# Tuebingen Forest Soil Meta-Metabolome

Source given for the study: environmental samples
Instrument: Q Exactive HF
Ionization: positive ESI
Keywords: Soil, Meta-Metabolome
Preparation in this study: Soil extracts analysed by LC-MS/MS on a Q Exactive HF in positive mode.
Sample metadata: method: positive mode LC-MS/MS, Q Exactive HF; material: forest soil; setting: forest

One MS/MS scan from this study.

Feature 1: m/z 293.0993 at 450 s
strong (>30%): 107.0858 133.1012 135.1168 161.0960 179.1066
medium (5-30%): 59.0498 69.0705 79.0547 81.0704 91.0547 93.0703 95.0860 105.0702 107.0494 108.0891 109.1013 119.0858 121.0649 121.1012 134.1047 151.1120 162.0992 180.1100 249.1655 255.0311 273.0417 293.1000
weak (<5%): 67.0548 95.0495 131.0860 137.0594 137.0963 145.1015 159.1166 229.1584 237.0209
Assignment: Formula candidates: C13H18NaO6+ 0.14. By mass alone: 161.0960 C11H13O+, 151.1120 C10H15O+, 135.1168 C10H15+, 121.0649 C8H9O+, 119.0858 C9H11+, 109.1013 C8H13+, 107.0858 C8H11+, 107.0494 C7H7O+, 105.0702 C8H9+, 95.0860 C7H11+, 93.0703 C7H9+, 91.0547 C7H7+, 81.0704 C6H9+, 79.0547 C6H7+, 69.0705 C5H9+, 59.0498 C3H7O+.
